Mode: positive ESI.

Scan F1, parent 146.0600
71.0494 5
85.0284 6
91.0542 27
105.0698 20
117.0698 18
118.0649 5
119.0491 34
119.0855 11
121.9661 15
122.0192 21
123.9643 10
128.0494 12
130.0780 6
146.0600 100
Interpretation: Composition C9H8NO+; not identified further. Retention 4.2 min.

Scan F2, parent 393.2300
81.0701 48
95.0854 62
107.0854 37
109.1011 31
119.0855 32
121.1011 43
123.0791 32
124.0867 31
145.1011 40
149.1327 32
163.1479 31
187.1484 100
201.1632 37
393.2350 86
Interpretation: Low-mass fragments fit 163.1479 C12H19+, 149.1327 C11H17+, 145.1011 C11H13+, 124.0867 C6H10N3+, 121.1011 C9H13+, 119.0855 C9H11+, 109.1011 C8H13+, 107.0854 C8H11+, 95.0854 C7H11+, 81.0701 C6H9+. Tentative formulas, best first: C22H34ClN2O2+ (score 0.09, explains 91%). Retention 4.2 min.

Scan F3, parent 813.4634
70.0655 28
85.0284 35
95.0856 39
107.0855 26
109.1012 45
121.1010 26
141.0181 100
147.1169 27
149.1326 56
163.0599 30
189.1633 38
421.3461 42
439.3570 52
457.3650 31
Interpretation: Low-mass fragments fit 163.0599 C6H11O5+, 149.1326 C11H17+, 147.1169 C11H15+, 141.0181 C6H5O4+, 121.1010 C9H13+, 109.1012 C8H13+, 107.0855 C8H11+, 95.0856 C7H11+, 85.0284 C4H5O2+, 70.0655 C4H8N+. Often a marker: 163.0599 (hexose oxonium), 70.0655 (proline immonium); isomers are possible. Retention 4.2 min.

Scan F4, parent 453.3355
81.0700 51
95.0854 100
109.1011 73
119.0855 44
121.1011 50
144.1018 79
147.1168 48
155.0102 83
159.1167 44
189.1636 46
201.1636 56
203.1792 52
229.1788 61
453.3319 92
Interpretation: Low-mass fragments fit 159.1167 C12H15+, 147.1168 C11H15+, 144.1018 C7H14NO2+, 121.1011 C9H13+, 119.0855 C9H11+, 109.1011 C8H13+, 95.0854 C7H11+, 81.0700 C6H9+. Retention 4.2 min.

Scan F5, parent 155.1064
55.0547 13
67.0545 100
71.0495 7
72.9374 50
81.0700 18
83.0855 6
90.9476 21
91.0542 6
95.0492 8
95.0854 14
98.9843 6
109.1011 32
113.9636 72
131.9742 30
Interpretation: Ion C9H15O2+, likely [M+H]+ of C9H14O2; structure open. Confidence 0.90. Retention 4.2 min.
Peak formulas, by exact mass: 55.0547 = C4H7+ | 67.0545 = C5H7+ (loss of C4H8O2) | 71.0495 = C4H7O+ (loss of C5H8O) | 81.0700 = C6H9+ (loss of C3H6O2) | 83.0855 = C6H11+ (loss of C3H4O2) | 91.0542 = C7H7+ (loss of C2H8O2) | 95.0492 = C6H7O+ (loss of C3H8O) | 95.0854 = C7H11+ (loss of C2H4O2) | 109.1011 = C8H13+ (loss of CH2O2)

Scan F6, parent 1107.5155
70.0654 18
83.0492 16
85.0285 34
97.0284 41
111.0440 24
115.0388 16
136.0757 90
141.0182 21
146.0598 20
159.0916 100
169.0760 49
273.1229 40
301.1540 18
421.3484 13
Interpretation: Ion formula probably C56H71N10O14+. A better scan would help confirm this. Confidence 0.76. Retention 4.2 min.
Peak formulas, by exact mass: 70.0654 = C4H8N+ | 83.0492 = C5H7O+ | 85.0285 = C4H5O2+ | 97.0284 = C5H5O2+ | 111.0440 = C6H7O2+ | 115.0388 = C5H7O3+ | 136.0757 = C8H10NO+ | 141.0182 = C6H5O4+ | 146.0598 = C9H8NO+ | 159.0916 = C10H11N2+ | 169.0760 = C11H9N2+ | 273.1229 = C15H17N2O3+ | 301.1540 = C17H21N2O3+ | 421.3484 = C19H45N6O4+

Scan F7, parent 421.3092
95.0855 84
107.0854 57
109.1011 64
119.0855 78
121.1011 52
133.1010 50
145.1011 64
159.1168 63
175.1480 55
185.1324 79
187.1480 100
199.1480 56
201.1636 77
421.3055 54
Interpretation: Low-mass fragments fit 159.1168 C12H15+, 145.1011 C11H13+, 133.1010 C10H13+, 121.1011 C9H13+, 119.0855 C9H11+, 109.1011 C8H13+, 107.0854 C8H11+, 95.0855 C7H11+. Retention 4.2 min.

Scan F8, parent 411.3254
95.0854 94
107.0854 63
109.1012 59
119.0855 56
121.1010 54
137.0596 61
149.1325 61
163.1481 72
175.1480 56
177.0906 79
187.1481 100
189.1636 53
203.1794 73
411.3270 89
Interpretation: Low-mass fragments fit 163.1481 C12H19+, 149.1325 C11H17+, 121.1010 C9H13+, 119.0855 C9H11+, 109.1012 C8H13+, 107.0854 C8H11+, 95.0854 C7H11+. Retention 4.2 min.

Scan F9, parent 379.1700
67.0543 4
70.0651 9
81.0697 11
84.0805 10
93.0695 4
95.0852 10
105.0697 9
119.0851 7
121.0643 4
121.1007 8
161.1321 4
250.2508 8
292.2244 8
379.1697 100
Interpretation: Low-mass fragments fit 161.1321 C12H17+, 121.1007 C9H13+, 121.0643 C8H9O+, 119.0851 C9H11+, 105.0697 C8H9+, 95.0852 C7H11+, 93.0695 C7H9+, 84.0805 C5H10N+, 81.0697 C6H9+, 70.0651 C4H8N+, 67.0543 C5H7+. Often a marker: 84.0805 (lysine or pipecolate immonium), 70.0651 (proline immonium); isomers are possible. Tentative formulas, best first: C15H27N2O9+ (score 0.22, explains 85%). Retention 4.3 min.

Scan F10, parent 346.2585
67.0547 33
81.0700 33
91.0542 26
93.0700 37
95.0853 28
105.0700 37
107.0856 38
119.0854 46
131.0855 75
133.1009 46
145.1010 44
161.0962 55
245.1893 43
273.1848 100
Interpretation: Ion C18H36NO5+, likely [M+NH4]+ of C18H32O5; structure open. Confidence 0.81. Retention 4.3 min.
Peak formulas, by exact mass: 67.0547 = C5H7+ | 81.0700 = C6H9+ | 91.0542 = C7H7+ | 93.0700 = C7H9+ | 95.0853 = C7H11+ | 105.0700 = C8H9+ | 107.0856 = C8H11+ | 119.0854 = C9H11+ | 131.0855 = C10H11+ | 133.1009 = C10H13+ | 145.1010 = C11H13+ | 161.0962 = C11H13O+ | 245.1893 = C17H25O+

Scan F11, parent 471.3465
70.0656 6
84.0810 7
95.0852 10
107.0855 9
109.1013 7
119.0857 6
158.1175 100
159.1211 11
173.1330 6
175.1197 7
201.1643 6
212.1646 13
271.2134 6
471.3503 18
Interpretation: Composition C30H47O4+; not identified further. Much of the strong signal is not assigned to this ion. Retention 4.3 min.

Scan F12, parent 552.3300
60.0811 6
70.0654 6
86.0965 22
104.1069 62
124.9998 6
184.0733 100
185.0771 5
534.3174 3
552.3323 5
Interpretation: Tentatively the lipid LPC 18:2;O2 (C26H50NO9P, [M+H]+). Confidence 0.91. Retention 4.3 min.
Peak formulas, by exact mass: 60.0811 = C3H10N+ | 70.0654 = C4H8N+ | 86.0965 = C5H12N+ | 104.1069 = C5H14NO+ | 124.9998 = C2H6O4P+ | 184.0733 = C5H15NO4P+ | 552.3323 = C26H51NO9P+ precursor

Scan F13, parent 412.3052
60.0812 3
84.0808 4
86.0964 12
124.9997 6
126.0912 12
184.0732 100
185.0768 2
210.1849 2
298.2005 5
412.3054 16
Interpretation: Low-mass fragments fit 126.0912 C7H12NO+, 86.0964 C5H12N+. Retention 4.3 min.

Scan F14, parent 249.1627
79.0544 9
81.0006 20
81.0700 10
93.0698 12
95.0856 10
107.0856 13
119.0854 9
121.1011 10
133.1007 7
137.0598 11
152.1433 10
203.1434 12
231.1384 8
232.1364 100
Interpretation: Ion C11H25N2O2S+, likely [M+NH4]+ of C11H21NO2S; structure open. A better scan would help confirm this. Confidence 0.89. Retention 4.3 min.
Peak formulas, by exact mass: 79.0544 = C6H7+ | 81.0006 = CH5O2S+ | 81.0700 = C6H9+ | 93.0698 = C7H9+ | 95.0856 = C7H11+ | 107.0856 = C8H11+ | 119.0854 = C9H11+ | 121.1011 = C9H13+ | 133.1007 = C10H13+ | 152.1433 = C10H18N+ (loss of CH7NO2S) | 232.1364 = C11H22NO2S+ (loss of NH3)
Candidates for C11H21NO2S [M+NH4]+, with the chance of each: 0.40 Rorifone, CS(=O)(=O)CCCCCCCCCC#N | 0.60 other

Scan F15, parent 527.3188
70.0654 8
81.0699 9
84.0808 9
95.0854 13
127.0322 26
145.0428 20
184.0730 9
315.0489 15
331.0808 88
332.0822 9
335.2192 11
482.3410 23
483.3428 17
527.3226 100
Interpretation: Low-mass fragments fit 95.0854 C7H11+, 84.0808 C5H10N+, 81.0699 C6H9+, 70.0654 C4H8N+. Retention 4.3 min.

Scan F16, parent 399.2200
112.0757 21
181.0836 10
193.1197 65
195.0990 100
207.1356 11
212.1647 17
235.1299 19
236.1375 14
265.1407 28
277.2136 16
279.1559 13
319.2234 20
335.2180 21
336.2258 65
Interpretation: Low-mass fragments fit 112.0757 C6H10NO+. Retention 4.3 min.

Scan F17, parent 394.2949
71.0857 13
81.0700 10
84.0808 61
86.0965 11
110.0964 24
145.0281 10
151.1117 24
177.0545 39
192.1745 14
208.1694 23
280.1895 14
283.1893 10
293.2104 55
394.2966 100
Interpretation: Ion formula probably C23H40NO4+. Confidence 0.70. Retention 4.3 min.
Peak formulas, by exact mass: 71.0857 = C5H11+ | 81.0700 = C6H9+ | 84.0808 = C5H10N+ | 86.0965 = C5H12N+ | 110.0964 = C7H12N+ | 145.0281 = C9H5O2+ | 151.1117 = C10H15O+ | 177.0545 = C10H9O3+ | 192.1745 = C13H22N+ | 208.1694 = C13H22NO+ | 280.1895 = C16H26NO3+ | 283.1893 = C16H27O4+ | 293.2104 = C18H29O3+ | 394.2966 = C23H40NO4+ precursor

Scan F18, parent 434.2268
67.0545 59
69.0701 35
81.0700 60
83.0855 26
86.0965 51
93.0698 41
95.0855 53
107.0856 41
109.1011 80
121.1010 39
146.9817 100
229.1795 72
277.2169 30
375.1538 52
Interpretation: Likely the lipid LPC 10:0 (C18H38NO7P, [M+Na]+). Confidence 0.77. Retention 4.3 min.
Peak formulas, by exact mass: 67.0545 = C5H7+ | 69.0701 = C5H9+ | 81.0700 = C6H9+ | 83.0855 = C6H11+ | 86.0965 = C5H12N+ | 93.0698 = C7H9+ | 95.0855 = C7H11+ | 107.0856 = C8H11+ | 109.1011 = C8H13+ | 121.1010 = C9H13+ | 146.9817 = C2H5NaO4P+ | 229.1795 = C13H25O3+ | 375.1538 = C15H29NaO7P+ (loss of C3H9N)

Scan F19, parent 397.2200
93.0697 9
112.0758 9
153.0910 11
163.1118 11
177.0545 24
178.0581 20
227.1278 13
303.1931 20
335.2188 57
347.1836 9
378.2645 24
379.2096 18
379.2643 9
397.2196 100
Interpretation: Mass differences fit H2O to 379.2096. Low-mass fragments fit 163.1118 C11H15O+, 153.0910 C9H13O2+, 112.0758 C6H10NO+, 93.0697 C7H9+. Retention 4.3 min.

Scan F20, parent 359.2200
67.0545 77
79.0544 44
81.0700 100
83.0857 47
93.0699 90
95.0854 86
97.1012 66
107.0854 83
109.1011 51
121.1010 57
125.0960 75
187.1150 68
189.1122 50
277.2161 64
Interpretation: Ion C20H32NaO4+, likely [M+Na]+ of C20H32O4; structure open. Confidence 0.79. Retention 4.3 min.
Peak formulas, by exact mass: 67.0545 = C5H7+ | 79.0544 = C6H7+ | 81.0700 = C6H9+ | 83.0857 = C6H11+ | 93.0699 = C7H9+ | 95.0854 = C7H11+ | 97.1012 = C7H13+ | 107.0854 = C8H11+ | 109.1011 = C8H13+ | 121.1010 = C9H13+ | 125.0960 = C8H13O+ | 189.1122 = C9H17O4+ | 277.2161 = C18H29O2+ (loss of C2H3NaO2)

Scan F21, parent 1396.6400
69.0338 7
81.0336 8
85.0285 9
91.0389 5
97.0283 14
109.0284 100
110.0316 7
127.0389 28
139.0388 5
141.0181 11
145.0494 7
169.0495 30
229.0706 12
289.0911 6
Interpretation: Low-mass fragments fit 169.0495 C8H9O4+, 145.0494 C6H9O4+, 141.0181 C6H5O4+, 139.0388 C7H7O3+, 127.0389 C6H7O3+, 109.0284 C6H5O2+, 97.0283 C5H5O2+, 85.0285 C4H5O2+, 81.0336 C5H5O+, 69.0338 C4H5O+. Retention 4.3 min.

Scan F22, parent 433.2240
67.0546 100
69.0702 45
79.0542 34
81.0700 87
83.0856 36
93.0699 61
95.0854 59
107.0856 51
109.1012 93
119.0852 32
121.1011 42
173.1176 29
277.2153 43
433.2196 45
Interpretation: Low-mass fragments fit 173.1176 C9H17O3+, 121.1011 C9H13+, 119.0852 C9H11+, 109.1012 C8H13+, 107.0856 C8H11+, 95.0854 C7H11+, 93.0699 C7H9+, 83.0856 C6H11+, 81.0700 C6H9+, 79.0542 C6H7+, 69.0702 C5H9+, 67.0546 C5H7+. Retention 4.3 min.

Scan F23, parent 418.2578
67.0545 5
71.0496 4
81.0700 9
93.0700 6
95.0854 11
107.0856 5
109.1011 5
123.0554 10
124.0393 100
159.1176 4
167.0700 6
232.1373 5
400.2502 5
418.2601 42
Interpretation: Low-mass fragments fit 124.0393 C6H6NO2+, 123.0554 C6H7N2O+, 107.0856 C8H11+, 95.0854 C7H11+, 93.0700 C7H9+, 81.0700 C6H9+, 67.0545 C5H7+. Retention 4.3 min.

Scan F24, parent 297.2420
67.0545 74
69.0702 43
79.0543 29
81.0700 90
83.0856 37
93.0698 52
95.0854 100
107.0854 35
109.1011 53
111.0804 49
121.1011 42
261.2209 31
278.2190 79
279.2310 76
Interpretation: Tentatively the lipid FA 18:2;O (C18H32O3, [M+H]+). Confidence 0.52. Retention 4.4 min.
Peak formulas, by exact mass: 67.0545 = C5H7+ | 69.0702 = C5H9+ | 79.0543 = C6H7+ | 81.0700 = C6H9+ | 83.0856 = C6H11+ | 93.0698 = C7H9+ | 95.0854 = C7H11+ | 107.0854 = C8H11+ | 109.1011 = C8H13+ | 111.0804 = C7H11O+ | 121.1011 = C9H13+ | 261.2209 = C18H29O+ (loss of 2 H2O) | 279.2310 = C18H31O2+ (loss of H2O)

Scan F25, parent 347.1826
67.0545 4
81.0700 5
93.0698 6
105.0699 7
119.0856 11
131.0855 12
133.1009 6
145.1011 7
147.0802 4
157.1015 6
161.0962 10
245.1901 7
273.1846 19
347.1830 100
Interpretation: Ion C18H28NaO5+, likely [M+Na]+ of C18H28O5; structure open. Confidence 0.89. Retention 4.4 min.
Peak formulas, by exact mass: 67.0545 = C5H7+ | 81.0700 = C6H9+ | 93.0698 = C7H9+ | 105.0699 = C8H9+ | 119.0856 = C9H11+ | 131.0855 = C10H11+ | 133.1009 = C10H13+ | 145.1011 = C11H13+ | 147.0802 = C10H11O+ | 157.1015 = C12H13+ | 161.0962 = C11H13O+ | 245.1901 = C17H25O+ | 273.1846 = C18H25O2+ (loss of H3NaO3) | 347.1830 = C18H28NaO5+ precursor

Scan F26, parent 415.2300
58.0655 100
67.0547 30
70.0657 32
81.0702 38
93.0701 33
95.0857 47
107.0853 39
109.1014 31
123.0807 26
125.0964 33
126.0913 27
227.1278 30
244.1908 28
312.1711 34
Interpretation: Low-mass fragments fit 126.0913 C7H12NO+, 125.0964 C8H13O+, 123.0807 C8H11O+, 109.1014 C8H13+, 107.0853 C8H11+, 95.0857 C7H11+, 93.0701 C7H9+, 81.0702 C6H9+, 70.0657 C4H8N+, 67.0547 C5H7+, 58.0655 C3H8N+. Often a marker: 70.0657 (proline immonium); isomers are possible. Retention 4.4 min.

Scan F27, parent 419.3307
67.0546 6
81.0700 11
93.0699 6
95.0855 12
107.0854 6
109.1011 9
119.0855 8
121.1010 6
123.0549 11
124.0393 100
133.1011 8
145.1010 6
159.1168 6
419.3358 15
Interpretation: Ion formula probably C30H43O+. A better scan would help confirm this. Much of the strong signal is not assigned to this ion. Retention 4.4 min.

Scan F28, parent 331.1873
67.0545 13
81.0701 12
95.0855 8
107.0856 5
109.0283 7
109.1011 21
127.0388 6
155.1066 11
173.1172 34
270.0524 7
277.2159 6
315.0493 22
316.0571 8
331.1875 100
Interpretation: Ion formula probably C18H28NaO4+. Another ion of the same compound would help confirm this. Confidence 0.56. Retention 4.4 min.
Peak formulas, by exact mass: 67.0545 = C5H7+ | 81.0701 = C6H9+ | 95.0855 = C7H11+ | 107.0856 = C8H11+ | 109.0283 = C6H5O2+ | 109.1011 = C8H13+ | 127.0388 = C6H7O3+ | 155.1066 = C9H15O2+ | 173.1172 = C9H17O3+ | 331.1875 = C18H28NaO4+ precursor

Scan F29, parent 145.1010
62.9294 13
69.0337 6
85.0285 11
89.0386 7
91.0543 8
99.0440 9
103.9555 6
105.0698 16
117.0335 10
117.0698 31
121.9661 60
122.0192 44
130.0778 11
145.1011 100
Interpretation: Composition C11H13+; not identified further. A better scan would help confirm this. Retention 4.5 min.

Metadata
Source given for the study: C57BL/6N
Instrument: Q Exactive
Extract: methanol-water (1:1)
Latitude and longitude as deposited: 42.06 N, 87.67 W
Time: pre sleep deprivation
Method: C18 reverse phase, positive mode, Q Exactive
Material: control food
Title: ONR Primary - Stool
